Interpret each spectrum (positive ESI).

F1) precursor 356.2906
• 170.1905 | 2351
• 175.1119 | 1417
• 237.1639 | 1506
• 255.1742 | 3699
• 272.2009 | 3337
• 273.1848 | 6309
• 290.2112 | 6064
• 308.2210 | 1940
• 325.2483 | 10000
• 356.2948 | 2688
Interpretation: Neutral losses: CH5N to 325.2483. By mass alone: 170.1905 C11H24N+. No formula scored well. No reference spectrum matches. Retention time: 8.8 min.

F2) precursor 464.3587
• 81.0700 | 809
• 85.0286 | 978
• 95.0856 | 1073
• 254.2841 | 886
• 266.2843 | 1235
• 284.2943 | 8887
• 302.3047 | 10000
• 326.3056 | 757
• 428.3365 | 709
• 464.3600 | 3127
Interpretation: Tentatively the lipid HexSPB 18:0;O2 (C24H49NO7, [M+H]+). (p = 0.61). Retention time: 8.9 min.
Assigned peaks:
81.0700: C6H9+
85.0286: C4H5O2+
95.0856: C7H11+
254.2841: C17H36N+
266.2843: C18H36N+
284.2943: C18H38NO+
302.3047: C18H40NO2+
326.3056: C20H40NO2+
428.3365: C24H46NO5+ (2 H2O lost)
464.3600: C24H50NO7+ (precursor)

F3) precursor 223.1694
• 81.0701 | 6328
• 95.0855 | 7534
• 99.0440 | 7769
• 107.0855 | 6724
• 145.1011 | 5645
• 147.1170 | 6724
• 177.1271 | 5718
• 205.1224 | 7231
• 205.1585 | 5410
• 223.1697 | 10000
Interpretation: Likely formula C14H22O2 ([M+H]+, ion C14H23O2+). (p = 0.78). Retention time: 8.9 min.
Assigned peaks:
81.0701: C6H9+
95.0855: C7H11+
99.0440: C5H7O2+
107.0855: C8H11+
145.1011: C11H13+ (C3H10O2 lost)
147.1170: C11H15+ (C3H8O2 lost)
177.1271: C12H17O+ (C2H6O lost)
205.1585: C14H21O+ (H2O lost)
223.1697: C14H23O2+ (precursor)

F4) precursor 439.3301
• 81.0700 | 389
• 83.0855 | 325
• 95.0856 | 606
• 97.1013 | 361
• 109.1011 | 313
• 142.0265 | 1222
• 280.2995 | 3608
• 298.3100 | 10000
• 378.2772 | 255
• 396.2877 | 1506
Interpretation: Neutral losses: C2H8NO4P to 298.3100. By mass alone: 95.0856 C7H11+. No formula scored well. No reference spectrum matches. Retention time: 8.8 min.

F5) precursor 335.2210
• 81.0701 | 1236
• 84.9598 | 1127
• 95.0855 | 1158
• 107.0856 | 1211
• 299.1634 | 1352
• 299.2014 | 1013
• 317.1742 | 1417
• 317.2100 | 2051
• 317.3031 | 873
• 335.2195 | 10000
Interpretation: Likely formula C20H30O4 ([M+H]+, ion C20H31O4+). (p = 0.72). Retention time: 8.9 min.
Assigned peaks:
81.0701: C6H9+
95.0855: C7H11+
107.0856: C8H11+
299.2014: C20H27O2+ (2 H2O lost)
317.2100: C20H29O3+ (H2O lost)
335.2195: C20H31O4+ (precursor)

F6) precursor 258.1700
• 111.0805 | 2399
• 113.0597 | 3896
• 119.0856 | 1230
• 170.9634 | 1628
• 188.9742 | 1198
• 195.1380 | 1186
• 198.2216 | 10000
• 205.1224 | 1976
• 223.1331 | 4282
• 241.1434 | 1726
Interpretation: Best ion formula, uncertain: C13H24NO4+. (p = 0.83). Retention time: 8.8 min.
Assigned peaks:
111.0805: C7H11O+
113.0597: C6H9O2+
119.0856: C9H11+
195.1380: C12H19O2+ (CH5NO2 lost)
205.1224: C13H17O2+ (2 H2O + NH3 lost)
223.1331: C13H19O3+ (H2O + NH3 lost)
241.1434: C13H21O4+ (NH3 lost)

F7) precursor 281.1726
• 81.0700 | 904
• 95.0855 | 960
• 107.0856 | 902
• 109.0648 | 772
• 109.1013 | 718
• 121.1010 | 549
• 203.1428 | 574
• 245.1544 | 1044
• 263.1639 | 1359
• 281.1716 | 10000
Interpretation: By mass alone: 121.1010 C9H13+, 109.1013 C8H13+, 95.0855 C7H11+, 81.0700 C6H9+. No formula scored well. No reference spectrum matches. Retention time: 8.9 min.

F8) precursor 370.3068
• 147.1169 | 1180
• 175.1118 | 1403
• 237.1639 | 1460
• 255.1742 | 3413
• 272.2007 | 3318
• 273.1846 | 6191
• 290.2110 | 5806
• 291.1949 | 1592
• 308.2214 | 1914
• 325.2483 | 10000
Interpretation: Neutral losses: C2H7N to 325.2483. By mass alone: 147.1169 C11H15+. No formula scored well. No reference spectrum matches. Retention time: 8.7 min.

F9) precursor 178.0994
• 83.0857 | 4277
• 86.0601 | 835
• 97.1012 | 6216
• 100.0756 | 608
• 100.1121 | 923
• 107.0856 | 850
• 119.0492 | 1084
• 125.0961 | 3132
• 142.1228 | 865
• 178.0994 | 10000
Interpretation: [M+H]+ of C8H16ClNO; best candidate, uncertain: 8-chlorooctanamide, NC(=O)CCCCCCCCl. Likely class: Fatty Acyls. (p = 0.64). Retention time: 8.9 min.
Assigned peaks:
83.0857: C6H11+ (C2H6ClNO lost)
86.0601: C4H8NO+ (C4H9Cl lost)
97.1012: C7H13+ (CH4ClNO lost)
100.0756: C5H10NO+ (C3H7Cl lost)
100.1121: C6H14N+ (C2H3ClO lost)
142.1228: C8H16NO+ (HCl lost)
178.0994: C8H17ClNO+ (precursor)
Ranked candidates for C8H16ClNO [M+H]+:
8-chlorooctanamide, NC(=O)CCCCCCCCl (0.64)
something else (0.36)

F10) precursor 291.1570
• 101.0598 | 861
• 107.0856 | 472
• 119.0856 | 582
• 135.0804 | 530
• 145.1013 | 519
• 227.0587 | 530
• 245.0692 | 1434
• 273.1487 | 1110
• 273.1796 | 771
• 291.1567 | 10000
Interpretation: Best ion formula, uncertain: C15H24NaO4+. (p = 0.59). Retention time: 8.8 min.
Assigned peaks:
101.0598: C5H9O2+
107.0856: C8H11+
119.0856: C9H11+
135.0804: C9H11O+
145.1013: C11H13+
291.1567: C15H24NaO4+ (precursor)

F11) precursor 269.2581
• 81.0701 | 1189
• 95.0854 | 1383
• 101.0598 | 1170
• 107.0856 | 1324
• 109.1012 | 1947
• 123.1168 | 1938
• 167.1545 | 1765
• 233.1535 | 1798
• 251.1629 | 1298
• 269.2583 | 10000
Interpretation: By mass alone: 167.1545 C10H19N2+, 123.1168 C9H15+, 109.1012 C8H13+, 95.0854 C7H11+, 81.0701 C6H9+. No formula scored well. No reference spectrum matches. Retention time: 8.9 min.

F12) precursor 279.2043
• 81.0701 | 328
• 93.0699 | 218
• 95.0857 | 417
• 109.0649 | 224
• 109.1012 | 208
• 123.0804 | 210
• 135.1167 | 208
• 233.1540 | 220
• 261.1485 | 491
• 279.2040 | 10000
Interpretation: Ion formula C14H28N2NaO2+; adduct and structure open. Likely class: Fatty Acyls. Another ion of the same compound would help confirm this. (p = 0.91). Retention time: 8.9 min.
Assigned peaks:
81.0701: C6H9+
93.0699: C7H9+
95.0857: C7H11+
109.0649: C7H9O+
109.1012: C8H13+
123.0804: C8H11O+
135.1167: C10H15+
279.2040: C14H28N2NaO2+ (precursor)

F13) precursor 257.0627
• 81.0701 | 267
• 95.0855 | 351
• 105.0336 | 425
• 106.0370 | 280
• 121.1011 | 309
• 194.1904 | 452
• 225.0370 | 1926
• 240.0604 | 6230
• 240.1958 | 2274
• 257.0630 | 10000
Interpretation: Neutral losses: CH4O to 225.0370. No formula scored well. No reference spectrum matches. Retention time: 8.9 min.

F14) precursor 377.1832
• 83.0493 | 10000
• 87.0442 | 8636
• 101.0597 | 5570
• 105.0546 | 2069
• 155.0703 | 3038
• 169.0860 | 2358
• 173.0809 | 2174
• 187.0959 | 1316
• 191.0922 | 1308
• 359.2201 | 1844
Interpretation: By mass alone: 105.0546 C4H9O3+, 87.0442 C4H7O2+, 83.0493 C5H7O+. No formula scored well. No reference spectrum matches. Retention time: 8.8 min.

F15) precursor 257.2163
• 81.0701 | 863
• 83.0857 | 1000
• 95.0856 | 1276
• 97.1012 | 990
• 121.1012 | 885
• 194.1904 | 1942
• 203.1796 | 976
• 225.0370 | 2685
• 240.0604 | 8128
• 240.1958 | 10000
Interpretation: No formula scored well. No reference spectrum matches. Retention time: 8.8 min.
